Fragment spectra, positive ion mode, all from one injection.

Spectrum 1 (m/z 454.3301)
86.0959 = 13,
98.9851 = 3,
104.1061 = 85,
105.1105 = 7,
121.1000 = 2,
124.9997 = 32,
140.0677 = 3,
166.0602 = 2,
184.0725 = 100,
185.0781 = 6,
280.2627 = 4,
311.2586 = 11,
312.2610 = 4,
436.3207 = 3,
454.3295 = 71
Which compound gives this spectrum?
Fragment formulas: 311.2586 C19H35O3+, 184.0725 C5H15NO4P+, 124.9997 C2H6O4P+, 104.1061 C5H14NO+, 86.0959 C5H12N+. Probably LPC O-14:0, C22H48NO6P, as [M+H]+. It comes off at 394 s.

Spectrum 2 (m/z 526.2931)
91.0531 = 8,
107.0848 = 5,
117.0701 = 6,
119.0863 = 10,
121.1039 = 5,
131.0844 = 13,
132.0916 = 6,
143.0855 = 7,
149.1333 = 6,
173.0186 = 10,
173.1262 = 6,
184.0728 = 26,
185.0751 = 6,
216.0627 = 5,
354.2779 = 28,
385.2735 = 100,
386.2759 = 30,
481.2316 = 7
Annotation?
Peaks explained: 385.2735 C25H37O3+, 354.2779 C24H36NO+. Best ion formula, uncertain: C27H45NO7P+. Likely class: Glycerophospholipids. It comes off at 407 s.

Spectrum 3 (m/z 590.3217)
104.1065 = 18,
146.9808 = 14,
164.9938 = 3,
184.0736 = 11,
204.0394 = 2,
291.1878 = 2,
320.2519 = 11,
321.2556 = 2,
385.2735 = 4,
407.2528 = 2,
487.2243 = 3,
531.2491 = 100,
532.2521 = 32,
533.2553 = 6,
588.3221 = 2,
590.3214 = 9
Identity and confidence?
Main product ions: 531.2491 C27H41NaO7P+, 104.1065 C5H14NO+. Tentatively the lipid LPC 22:6 (C30H50NO7P, [M+Na]+). It comes off at 411 s.

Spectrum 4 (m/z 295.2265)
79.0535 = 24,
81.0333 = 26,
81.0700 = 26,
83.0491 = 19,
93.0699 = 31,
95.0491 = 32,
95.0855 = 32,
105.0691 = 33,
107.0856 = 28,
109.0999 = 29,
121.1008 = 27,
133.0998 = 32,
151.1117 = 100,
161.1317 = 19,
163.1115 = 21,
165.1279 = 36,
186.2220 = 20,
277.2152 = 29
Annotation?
Main product ions: 151.1117 C10H15O+, 133.0998 C10H13+, 105.0691 C8H9+, 95.0855 C7H11+, 95.0491 C6H7O+, 93.0699 C7H9+. Tentatively the lipid FA 18:3;O (C18H30O3, [M+H]+). It comes off at 438 s.

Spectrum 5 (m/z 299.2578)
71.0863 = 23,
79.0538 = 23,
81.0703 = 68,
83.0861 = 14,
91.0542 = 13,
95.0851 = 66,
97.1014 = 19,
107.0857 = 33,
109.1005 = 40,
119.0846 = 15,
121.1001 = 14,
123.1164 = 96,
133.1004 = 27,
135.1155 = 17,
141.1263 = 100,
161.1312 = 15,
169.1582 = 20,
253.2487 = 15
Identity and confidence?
Assigned ions: 141.1263 C9H17O+, 123.1164 C9H15+, 95.0851 C7H11+, 81.0703 C6H9+. Tentatively 10-Oxooctadecanoic acid, CCCCCCCCC(=O)CCCCCCCCC(=O)O (C18H34O3, [M+H]+). It comes off at 472 s.
Structure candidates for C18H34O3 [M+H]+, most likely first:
  10-Oxooctadecanoic acid, CCCCCCCCC(=O)CCCCCCCCC(=O)O: 0.65
  none of these: 0.35

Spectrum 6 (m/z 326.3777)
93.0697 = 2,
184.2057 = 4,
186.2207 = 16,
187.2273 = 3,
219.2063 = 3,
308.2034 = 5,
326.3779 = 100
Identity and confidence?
Fragments: 186.2207 C12H28N+, 184.2057 C12H26N+. [M]+ of C22H48N; a weak lead is Didecyl-dimethylammonium, CCCCCCCCCC[N+](C)(C)CCCCCCCCCC or something close to it. Likely class: Organonitrogen compounds. It comes off at 476 s.
Structure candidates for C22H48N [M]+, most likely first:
  Didecyl-dimethylammonium, CCCCCCCCCC[N+](C)(C)CCCCCCCCCC: 0.62
  decyl-dimethyl-(8-methylnonyl)azanium, CCCCCCCCCC[N+](C)(C)CCCCCCCC(C)C: 0.04
  none of these: 0.34

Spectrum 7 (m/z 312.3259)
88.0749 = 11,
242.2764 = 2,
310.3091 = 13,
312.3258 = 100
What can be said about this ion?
C20H42NO+; most likely C20H41NO as [M+H]+. No structure assigned. It comes off at 564 s.

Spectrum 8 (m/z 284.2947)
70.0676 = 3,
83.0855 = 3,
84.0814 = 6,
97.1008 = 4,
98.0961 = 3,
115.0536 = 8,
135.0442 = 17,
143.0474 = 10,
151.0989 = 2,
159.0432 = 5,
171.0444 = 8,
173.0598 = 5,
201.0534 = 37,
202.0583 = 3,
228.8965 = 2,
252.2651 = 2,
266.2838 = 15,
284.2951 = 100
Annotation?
Main product ions: 266.2838 C18H36N+, 84.0814 C5H10N+. C18H38NO+; most likely C18H37NO as [M+H]+. No structure assigned. It comes off at 591 s.

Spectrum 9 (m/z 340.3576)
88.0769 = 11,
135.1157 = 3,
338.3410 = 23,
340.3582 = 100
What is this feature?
Composition C22H46NO+; not identified further. It comes off at 602 s.

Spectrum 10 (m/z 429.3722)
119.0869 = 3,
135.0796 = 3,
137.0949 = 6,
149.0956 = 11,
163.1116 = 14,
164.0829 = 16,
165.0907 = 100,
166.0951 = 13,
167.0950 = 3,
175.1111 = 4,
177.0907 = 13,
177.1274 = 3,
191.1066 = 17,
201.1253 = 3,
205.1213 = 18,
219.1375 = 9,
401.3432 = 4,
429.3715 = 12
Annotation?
Fragment formulas: 205.1213 C13H17O2+, 191.1066 C12H15O2+, 165.0907 C10H13O2+. C29H49O2+; most likely C29H48O2 as [M+H]+. No structure assigned. Likely class: Prenol lipids. It comes off at 636 s.
Structure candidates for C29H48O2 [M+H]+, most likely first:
  C=C(C)CCCC(C)CCCC(C)CCCC1(C)CCc2c(C)c(O)c(C)c(C)c2O1: 0.30
  C=C(C)C(CCC(C)CCCC(C)C)CCC1(C)CCc2c(C)c(O)c(C)c(C)c2O1: 0.03
  none of these: 0.67

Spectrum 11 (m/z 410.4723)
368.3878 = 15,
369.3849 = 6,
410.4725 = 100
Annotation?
Best ion formula, uncertain: C28H60N+. A better scan would help confirm this. It comes off at 653 s.

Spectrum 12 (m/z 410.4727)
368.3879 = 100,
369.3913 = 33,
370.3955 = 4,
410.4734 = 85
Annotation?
Best ion formula, uncertain: C28H60N+. A better scan would help confirm this. Some main peaks are unassigned, so the spectrum may be mixed. It comes off at 655 s.

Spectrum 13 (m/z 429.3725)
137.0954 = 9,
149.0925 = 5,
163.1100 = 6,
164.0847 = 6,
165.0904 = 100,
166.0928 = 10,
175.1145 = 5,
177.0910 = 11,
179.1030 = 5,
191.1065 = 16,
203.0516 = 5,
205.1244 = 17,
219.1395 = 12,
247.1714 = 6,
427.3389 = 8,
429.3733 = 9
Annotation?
Composition C29H49O2+; not identified further. A better scan would help confirm this. It comes off at 666 s.
Structure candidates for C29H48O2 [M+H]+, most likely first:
  Cc1c(C)c2c(c(C)c1O)CCC(C)(C=CCC(C)CCCC(C)CCCC(C)C)O2: 0.23
  none of these: 0.77

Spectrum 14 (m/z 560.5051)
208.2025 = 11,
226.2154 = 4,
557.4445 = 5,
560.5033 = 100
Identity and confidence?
Best ion formula, uncertain: C36H66NO3+. It comes off at 682 s.

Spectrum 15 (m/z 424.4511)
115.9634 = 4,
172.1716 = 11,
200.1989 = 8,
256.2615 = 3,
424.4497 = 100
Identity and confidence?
Best ion formula, uncertain: C28H58NO+. It comes off at 685 s.

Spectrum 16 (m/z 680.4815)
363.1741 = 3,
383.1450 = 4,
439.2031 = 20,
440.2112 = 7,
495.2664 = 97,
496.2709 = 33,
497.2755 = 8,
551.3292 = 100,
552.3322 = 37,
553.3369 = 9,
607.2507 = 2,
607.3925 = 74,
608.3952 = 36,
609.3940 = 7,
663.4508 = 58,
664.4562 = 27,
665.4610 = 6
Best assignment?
Main product ions: 551.3292 C34H48O4P+, 495.2664 C30H40O4P+. Likely Tris(2,4-di-tert-butylphenyl)phosphate, CC(C)(C)c1ccc(OP(=O)(Oc2ccc(C(C)(C)C)cc2C(C)(C)C)Oc2ccc(C(C)(C)C)cc2C(C)(C)C)c(C(C)(C)C)c1 (C42H63O4P, [M+NH4]+). Likely class: Organic phosphoric acids and derivatives. It comes off at 708 s.
Structure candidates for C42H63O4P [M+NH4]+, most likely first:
  Tris(2,4-di-tert-butylphenyl)phosphate, CC(C)(C)c1ccc(OP(=O)(Oc2ccc(C(C)(C)C)cc2C(C)(C)C)Oc2ccc(C(C)(C)C)cc2C(C)(C)C)c(C(C)(C)C)c1: 0.80
  none of these: 0.20

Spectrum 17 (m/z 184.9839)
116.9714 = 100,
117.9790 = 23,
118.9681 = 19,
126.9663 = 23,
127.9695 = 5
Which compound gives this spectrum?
Likely inorganic or metal-containing ion. It comes off at 713 s.

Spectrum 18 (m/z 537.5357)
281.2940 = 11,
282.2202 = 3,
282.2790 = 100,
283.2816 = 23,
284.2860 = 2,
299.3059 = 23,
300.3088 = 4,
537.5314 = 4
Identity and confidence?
Main product ions: 299.3059 C18H39N2O+, 282.2790 C18H36NO+. [M+H]+ of C34H68N2O2; a weak lead is N-[2-(hexadecanoylamino)ethyl]hexadecanamide, CCCCCCCCCCCCCCCC(=O)NCCNC(=O)CCCCCCCCCCCCCCC or something close to it. Likely class: Fatty Acyls. It comes off at 717 s.
Structure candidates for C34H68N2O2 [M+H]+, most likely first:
  N-[2-(hexadecanoylamino)ethyl]hexadecanamide, CCCCCCCCCCCCCCCC(=O)NCCNC(=O)CCCCCCCCCCCCCCC: 0.68
  none of these: 0.32

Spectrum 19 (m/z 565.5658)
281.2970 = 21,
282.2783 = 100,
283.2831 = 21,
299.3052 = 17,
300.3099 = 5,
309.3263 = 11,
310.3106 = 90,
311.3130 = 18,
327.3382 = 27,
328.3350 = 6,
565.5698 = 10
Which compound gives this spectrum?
Fragments: 310.3106 C20H40NO+, 299.3052 C18H39N2O+, 282.2783 C18H36NO+. [M+H]+ of C36H72N2O2; a weak lead is N-[2-(hexadecanoylamino)ethyl]octadecanamide, CCCCCCCCCCCCCCCCCC(=O)NCCNC(=O)CCCCCCCCCCCCCCC or something close to it. Likely class: Fatty Acyls. It comes off at 786 s.
Structure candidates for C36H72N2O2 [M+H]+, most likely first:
  N-[2-(hexadecanoylamino)ethyl]octadecanamide, CCCCCCCCCCCCCCCCCC(=O)NCCNC(=O)CCCCCCCCCCCCCCC: 0.64
  none of these: 0.36

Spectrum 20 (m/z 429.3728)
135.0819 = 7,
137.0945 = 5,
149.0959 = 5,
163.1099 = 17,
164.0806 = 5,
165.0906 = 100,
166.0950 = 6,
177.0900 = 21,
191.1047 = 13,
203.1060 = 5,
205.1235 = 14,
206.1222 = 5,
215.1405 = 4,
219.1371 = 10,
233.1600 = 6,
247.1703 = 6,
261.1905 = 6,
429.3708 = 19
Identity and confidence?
Composition C29H49O2+; not identified further. A better scan would help confirm this. It comes off at 793 s.

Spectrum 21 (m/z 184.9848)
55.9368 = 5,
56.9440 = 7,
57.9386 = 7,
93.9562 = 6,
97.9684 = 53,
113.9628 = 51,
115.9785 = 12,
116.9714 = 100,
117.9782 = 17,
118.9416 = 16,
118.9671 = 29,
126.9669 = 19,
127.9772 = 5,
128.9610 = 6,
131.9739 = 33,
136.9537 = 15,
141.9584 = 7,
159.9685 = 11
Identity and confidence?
Likely inorganic or metal-containing ion. A better scan would help confirm this. It comes off at 797 s.

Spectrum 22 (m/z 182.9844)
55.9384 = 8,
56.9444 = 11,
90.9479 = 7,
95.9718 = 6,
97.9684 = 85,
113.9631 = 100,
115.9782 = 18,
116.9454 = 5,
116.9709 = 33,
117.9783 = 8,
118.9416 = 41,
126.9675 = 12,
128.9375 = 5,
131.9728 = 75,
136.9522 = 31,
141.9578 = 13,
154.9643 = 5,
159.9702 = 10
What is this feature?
Likely inorganic or metal-containing ion. It comes off at 800 s.

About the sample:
Source given for the study: food metagenome
Mass spectrometer: maXis
Sample: method: C18 reverse phase, positive ESI, maXis Impact HD; extract: ethanol-water (19:1)
Title: GFOP - Food - Plate1-26;28
